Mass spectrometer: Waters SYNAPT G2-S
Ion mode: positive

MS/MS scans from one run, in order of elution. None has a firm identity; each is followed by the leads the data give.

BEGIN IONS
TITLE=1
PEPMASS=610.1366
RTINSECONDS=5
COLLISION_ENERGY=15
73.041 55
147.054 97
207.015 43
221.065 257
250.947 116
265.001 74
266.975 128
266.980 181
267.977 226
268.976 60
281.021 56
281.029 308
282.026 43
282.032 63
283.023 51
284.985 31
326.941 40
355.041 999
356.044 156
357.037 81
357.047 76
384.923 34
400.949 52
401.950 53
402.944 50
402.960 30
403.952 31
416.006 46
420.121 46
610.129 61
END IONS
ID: By mass alone: 73.041 C2H5N2O+.

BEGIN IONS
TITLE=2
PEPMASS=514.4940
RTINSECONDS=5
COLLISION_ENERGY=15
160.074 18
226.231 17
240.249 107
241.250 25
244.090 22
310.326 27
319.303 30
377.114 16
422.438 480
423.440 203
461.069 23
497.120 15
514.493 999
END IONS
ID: Formula candidates: C35H64NO+, score 0.47.

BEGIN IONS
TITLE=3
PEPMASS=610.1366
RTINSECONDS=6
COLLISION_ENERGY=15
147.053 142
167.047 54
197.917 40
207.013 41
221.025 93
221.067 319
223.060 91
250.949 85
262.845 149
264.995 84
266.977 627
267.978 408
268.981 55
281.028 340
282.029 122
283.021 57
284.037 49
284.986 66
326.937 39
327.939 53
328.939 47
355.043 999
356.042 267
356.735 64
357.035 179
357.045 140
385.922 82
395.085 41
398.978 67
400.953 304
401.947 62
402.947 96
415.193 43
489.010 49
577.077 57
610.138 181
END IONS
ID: Not annotated.

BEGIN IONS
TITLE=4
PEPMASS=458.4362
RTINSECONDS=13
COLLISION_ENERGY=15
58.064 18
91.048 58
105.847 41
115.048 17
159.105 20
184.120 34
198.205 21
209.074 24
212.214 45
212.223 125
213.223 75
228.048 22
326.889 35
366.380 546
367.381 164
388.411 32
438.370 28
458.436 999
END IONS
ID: Formula candidates: C31H56NO+, score 0.45.

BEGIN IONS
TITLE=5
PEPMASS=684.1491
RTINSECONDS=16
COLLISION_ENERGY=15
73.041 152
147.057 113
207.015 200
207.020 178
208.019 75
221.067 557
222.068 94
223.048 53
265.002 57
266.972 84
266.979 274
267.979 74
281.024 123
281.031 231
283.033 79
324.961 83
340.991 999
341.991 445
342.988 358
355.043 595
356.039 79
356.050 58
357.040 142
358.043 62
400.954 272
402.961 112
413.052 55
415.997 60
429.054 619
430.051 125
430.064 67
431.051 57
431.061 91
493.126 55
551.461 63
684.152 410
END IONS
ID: Formula candidates: C32H31NO14P+, score 0.23.

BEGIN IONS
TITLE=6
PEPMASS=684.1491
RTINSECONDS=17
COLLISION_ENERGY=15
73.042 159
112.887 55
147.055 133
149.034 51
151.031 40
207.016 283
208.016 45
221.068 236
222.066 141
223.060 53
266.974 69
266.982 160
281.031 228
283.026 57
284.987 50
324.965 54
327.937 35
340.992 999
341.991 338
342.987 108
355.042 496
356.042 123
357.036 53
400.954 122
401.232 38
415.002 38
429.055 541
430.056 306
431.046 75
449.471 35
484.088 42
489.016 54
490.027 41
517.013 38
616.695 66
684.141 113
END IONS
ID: Formula candidates: C32H31NO14P+, score 0.22.

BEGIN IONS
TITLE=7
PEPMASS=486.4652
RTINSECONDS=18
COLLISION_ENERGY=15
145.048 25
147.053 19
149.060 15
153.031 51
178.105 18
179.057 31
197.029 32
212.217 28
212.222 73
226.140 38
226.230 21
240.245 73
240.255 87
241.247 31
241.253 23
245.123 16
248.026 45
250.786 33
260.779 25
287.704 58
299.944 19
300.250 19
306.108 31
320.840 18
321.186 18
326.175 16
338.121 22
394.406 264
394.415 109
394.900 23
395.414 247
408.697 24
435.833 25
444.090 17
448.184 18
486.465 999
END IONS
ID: Tentative composition C33H60NO+. Estimated probability 0.58.
Annotated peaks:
486.465 = precursor
394.406 = C26H52NO+ (loss of C7H8)
241.253 = C16H33O+

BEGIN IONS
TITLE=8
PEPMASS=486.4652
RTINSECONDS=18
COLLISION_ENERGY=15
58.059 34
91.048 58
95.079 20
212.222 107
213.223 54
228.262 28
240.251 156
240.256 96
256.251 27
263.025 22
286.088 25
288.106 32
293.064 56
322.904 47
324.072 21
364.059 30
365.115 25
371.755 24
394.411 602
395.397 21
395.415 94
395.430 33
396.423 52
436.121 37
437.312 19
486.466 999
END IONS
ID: Formula candidates: C33H60NO+, score 0.29.

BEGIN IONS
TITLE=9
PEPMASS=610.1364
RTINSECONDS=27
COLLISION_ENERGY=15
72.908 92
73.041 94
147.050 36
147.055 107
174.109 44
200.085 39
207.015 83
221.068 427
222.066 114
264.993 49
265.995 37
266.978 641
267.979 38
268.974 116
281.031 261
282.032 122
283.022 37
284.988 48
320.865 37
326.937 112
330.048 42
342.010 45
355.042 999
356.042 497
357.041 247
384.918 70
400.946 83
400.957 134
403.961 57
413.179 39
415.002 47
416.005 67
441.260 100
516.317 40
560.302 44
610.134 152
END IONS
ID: By mass alone: 73.041 C2H5N2O+.

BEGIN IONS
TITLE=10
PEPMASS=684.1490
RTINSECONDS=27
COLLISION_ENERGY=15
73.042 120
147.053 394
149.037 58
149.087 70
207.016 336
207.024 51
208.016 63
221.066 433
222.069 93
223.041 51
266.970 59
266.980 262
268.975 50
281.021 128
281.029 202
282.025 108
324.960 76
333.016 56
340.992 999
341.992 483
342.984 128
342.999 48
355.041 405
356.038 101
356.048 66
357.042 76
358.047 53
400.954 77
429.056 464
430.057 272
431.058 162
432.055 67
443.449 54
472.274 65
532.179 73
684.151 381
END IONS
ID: Formula candidates: C32H31NO14P+, score 0.24.

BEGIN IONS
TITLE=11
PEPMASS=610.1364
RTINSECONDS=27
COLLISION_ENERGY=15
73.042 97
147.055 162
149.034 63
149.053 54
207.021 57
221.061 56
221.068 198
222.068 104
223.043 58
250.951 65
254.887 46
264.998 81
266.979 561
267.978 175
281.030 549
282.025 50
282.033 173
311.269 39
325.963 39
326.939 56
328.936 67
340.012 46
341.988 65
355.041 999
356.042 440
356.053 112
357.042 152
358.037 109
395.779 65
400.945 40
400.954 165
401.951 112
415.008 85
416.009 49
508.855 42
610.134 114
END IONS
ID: No confident match or formula.

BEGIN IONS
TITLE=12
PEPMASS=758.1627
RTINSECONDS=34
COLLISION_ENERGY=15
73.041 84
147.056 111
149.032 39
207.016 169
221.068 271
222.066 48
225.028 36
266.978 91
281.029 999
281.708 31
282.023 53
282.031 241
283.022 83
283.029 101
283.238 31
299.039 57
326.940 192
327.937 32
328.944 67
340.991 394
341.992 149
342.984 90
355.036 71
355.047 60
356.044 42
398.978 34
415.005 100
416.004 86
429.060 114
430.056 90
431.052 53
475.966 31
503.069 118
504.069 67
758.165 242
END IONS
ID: Formula candidates: C38H33NO14P+, score 0.28.

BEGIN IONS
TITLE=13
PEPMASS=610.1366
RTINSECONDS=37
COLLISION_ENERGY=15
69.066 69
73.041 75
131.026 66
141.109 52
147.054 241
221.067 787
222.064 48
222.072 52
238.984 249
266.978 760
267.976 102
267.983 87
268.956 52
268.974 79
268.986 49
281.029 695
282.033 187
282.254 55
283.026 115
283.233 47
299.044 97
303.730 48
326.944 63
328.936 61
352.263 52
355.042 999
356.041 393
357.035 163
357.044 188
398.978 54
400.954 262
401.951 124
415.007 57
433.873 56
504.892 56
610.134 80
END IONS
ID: By mass alone: 73.041 C2H5N2O+.

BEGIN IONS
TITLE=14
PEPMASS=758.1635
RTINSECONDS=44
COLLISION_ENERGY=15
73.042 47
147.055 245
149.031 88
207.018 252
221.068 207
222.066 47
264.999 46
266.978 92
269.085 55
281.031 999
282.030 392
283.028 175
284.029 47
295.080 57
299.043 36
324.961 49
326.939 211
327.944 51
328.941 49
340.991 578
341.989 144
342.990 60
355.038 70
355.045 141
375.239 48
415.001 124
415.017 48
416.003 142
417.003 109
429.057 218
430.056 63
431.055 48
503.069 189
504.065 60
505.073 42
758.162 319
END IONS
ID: Formula candidates: C38H33NO14P+, score 0.30.

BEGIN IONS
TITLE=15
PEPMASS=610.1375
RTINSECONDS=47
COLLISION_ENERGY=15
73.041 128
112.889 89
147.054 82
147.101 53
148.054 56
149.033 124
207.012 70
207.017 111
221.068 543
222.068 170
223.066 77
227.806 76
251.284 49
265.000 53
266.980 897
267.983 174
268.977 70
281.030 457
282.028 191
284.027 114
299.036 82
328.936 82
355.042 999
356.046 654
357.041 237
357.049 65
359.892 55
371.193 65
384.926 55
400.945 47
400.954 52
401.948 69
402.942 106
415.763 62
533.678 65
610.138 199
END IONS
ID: By mass alone: 73.041 C2H5N2O+.

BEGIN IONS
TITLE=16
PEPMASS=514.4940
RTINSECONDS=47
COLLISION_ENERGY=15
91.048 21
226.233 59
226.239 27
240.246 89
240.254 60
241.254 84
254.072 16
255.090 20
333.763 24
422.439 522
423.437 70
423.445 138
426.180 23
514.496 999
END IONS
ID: Formula candidates: C35H64NO+, score 0.43.
